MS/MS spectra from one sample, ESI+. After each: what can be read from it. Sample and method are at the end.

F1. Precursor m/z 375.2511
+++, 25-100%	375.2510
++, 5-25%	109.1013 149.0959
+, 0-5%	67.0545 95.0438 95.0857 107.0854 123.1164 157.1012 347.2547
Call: Low-mass fragments fit 157.1012 C12H13+, 149.0959 C10H13O+, 123.1164 C9H15+, 109.1013 C8H13+, 107.0854 C8H11+, 95.0857 C7H11+, 67.0545 C5H7+. No formula scored well. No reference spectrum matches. Retention 6.8 min.

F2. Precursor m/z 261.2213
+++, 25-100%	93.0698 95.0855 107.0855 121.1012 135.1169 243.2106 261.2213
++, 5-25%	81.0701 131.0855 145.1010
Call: A weak lead: FA 18:3, C18H30O2, [M+H-H2O]+. Retention 6.8 min.
Assigned peaks: m/z 261.2213 precursor; m/z 243.2106 C18H27+; m/z 145.1010 C11H13+; m/z 135.1169 C10H15+; m/z 131.0855 C10H11+; m/z 107.0855 C8H11+; m/z 95.0855 C7H11+; m/z 93.0698 C7H9+; m/z 81.0701 C6H9+

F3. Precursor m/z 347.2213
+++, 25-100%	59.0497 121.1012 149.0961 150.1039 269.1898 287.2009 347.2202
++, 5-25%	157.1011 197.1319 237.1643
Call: Best ion formula, uncertain: C21H31O4+. Retention 6.8 min.
Assigned peaks: m/z 347.2202 precursor; m/z 287.2009 C19H27O2+; m/z 269.1898 C19H25O+; m/z 237.1643 C18H21+; m/z 197.1319 C15H17+; m/z 157.1011 C12H13+; m/z 150.1039 C10H14O+•; m/z 149.0961 C10H13O+; m/z 59.0497 C3H7O+

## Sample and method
Source given for the study: environmental samples
Instrument: Q Exactive
Study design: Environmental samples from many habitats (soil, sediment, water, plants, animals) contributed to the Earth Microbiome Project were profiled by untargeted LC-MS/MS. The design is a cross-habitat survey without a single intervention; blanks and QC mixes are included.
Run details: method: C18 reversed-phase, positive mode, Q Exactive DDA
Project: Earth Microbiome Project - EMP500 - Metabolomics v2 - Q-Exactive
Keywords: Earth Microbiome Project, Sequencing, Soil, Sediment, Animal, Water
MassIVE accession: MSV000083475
